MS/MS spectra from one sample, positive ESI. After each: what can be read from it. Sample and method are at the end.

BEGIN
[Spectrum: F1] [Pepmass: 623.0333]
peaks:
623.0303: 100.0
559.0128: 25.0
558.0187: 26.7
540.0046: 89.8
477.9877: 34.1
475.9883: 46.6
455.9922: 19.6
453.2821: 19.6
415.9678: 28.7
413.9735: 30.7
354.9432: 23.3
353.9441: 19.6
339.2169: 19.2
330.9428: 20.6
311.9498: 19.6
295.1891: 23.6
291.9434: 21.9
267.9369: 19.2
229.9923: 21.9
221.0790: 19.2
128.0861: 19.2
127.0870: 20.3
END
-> Losses from the precursor: CH2O2 + H2O to 559.0128. By mass alone: 127.0870 C6H11N2O+. It comes off at 93 s.

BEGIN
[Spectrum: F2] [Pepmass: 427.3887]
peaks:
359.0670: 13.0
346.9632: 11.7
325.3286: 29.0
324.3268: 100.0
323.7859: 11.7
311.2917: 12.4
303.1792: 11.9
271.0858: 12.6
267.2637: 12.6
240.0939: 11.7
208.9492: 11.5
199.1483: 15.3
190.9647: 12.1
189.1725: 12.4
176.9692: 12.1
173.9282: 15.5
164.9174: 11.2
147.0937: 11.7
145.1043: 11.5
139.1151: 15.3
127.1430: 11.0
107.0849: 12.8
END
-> Ion formula probably C25H51N2O3+. Much of the strong signal is not assigned to this ion. It comes off at 406 s.

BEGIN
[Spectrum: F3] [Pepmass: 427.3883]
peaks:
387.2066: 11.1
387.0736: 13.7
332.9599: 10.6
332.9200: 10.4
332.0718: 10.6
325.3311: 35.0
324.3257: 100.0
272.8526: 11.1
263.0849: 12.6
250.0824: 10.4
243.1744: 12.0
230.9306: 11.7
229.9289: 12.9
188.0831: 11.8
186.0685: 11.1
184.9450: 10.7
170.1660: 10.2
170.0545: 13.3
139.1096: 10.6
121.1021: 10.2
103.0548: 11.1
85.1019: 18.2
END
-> Ion formula probably C25H51N2O3+. A better scan would help confirm this. It comes off at 428 s.

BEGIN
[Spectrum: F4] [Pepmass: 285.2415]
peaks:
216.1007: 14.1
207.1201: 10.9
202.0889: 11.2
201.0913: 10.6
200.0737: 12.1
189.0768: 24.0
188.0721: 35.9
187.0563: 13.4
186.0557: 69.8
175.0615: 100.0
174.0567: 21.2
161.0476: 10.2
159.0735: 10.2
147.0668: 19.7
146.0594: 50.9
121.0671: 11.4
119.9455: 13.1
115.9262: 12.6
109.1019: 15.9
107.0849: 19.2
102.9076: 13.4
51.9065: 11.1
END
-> By mass alone: 109.1019 C8H13+. It comes off at 439 s.

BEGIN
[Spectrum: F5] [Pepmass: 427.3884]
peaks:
403.1699: 7.4
400.2497: 8.5
378.1777: 8.4
345.1735: 9.8
343.2384: 7.8
342.9796: 10.2
327.1927: 7.6
325.3290: 39.4
324.3258: 100.0 = C21H42NO+
315.1774: 8.6
267.2727: 7.2
253.1947: 7.5
221.0642: 7.4
212.9448: 8.9
194.9684: 8.5
169.1097: 10.9
127.0108: 9.8
123.1178: 8.9 = C9H15+
102.0765: 8.1
100.0463: 7.2
96.9941: 7.4
95.0832: 7.2
END
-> Ion formula probably C25H51N2O3+. Confidence 0.57. It comes off at 439 s.
Possible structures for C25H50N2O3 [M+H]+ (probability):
- 0.38 carboxymethyl-dimethyl-[3-(octadecanoylamino)propyl]azanium, CCCCCCCCCCCCCCCCCC(=O)NCCC[N+](C)(C)CC(=O)[O-]
- 0.03 CC(C)CCCCCCCCCCCCCCC(=O)NCCC[N+](C)(C)CC(=O)[O-]
- 0.59 not listed

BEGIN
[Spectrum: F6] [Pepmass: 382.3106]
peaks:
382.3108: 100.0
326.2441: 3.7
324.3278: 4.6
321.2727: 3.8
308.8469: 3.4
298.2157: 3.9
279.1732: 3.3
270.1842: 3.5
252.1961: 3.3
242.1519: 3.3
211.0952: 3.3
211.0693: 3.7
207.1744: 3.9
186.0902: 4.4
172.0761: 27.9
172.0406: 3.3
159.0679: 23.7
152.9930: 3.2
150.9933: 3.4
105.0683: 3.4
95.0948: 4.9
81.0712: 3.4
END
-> Ion formula probably C26H40NO+. It comes off at 529 s.

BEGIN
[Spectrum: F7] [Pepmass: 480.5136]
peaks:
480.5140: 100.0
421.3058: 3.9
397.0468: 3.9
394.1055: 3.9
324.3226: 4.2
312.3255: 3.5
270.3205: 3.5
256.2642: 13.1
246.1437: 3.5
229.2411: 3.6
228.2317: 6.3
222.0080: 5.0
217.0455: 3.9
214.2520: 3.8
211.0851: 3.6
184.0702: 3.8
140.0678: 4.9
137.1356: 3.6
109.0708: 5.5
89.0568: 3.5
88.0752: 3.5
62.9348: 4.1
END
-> Ion formula probably C32H66NO+. It comes off at 570 s.

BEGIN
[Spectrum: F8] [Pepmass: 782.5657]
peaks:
782.5628: 15.0
780.5567: 5.8
779.4944: 4.0
724.5066: 4.1
723.4905: 20.4 = C39H73NaO8P+ loss of C3H9N
605.6004: 5.5
604.6068: 4.1
600.5019: 7.9
599.4952: 14.4
597.4847: 4.6
577.5018: 6.6
264.2742: 5.1
184.0738: 100.0
178.1028: 4.4
146.9809: 10.2 = C2H5NaO4P+
98.9834: 4.8
86.0974: 7.6 = C5H12N+
END
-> Ion formula probably C42H82NNaO8P+. Confidence 0.85. It comes off at 619 s.

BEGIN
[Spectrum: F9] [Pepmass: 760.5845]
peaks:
760.5953: 20.9
758.6280: 10.0
756.5400: 17.1
711.6201: 10.1
623.2097: 11.5
621.2065: 8.8
620.5181: 10.0
527.4733: 9.8
421.2735: 12.2 = C21H42O6P+
356.0640: 9.5
304.1215: 8.8
293.1471: 9.8
283.2534: 10.3
253.1347: 9.0
185.0791: 22.3
184.0735: 100.0 = C5H15NO4P+
170.9605: 9.1
149.0453: 10.3 = C5H9O5+
147.0672: 9.3
146.9794: 9.8
106.9349: 9.8
81.9147: 10.5
END
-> Likely the lipid PC 34:1 (C42H82NO8P, [M+H]+). Confidence 0.74. It comes off at 774 s.

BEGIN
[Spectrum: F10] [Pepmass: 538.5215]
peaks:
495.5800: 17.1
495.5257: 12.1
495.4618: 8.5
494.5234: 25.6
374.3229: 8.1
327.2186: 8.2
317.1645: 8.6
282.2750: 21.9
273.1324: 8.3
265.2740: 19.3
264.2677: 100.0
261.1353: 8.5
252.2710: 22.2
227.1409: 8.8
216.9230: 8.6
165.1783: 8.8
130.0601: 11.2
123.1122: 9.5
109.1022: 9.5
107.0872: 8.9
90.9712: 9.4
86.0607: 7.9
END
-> C34H68NO3+; most likely C34H67NO3 as [M+H]+. No structure assigned. It comes off at 783 s.

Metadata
Sample origin: Pseudomonas aeruginosa
MS platform: maXis
Treatment: no bicarbonate (control)
Strain: PACF09
Study: Bicarbonate and Pseudomonas 3D
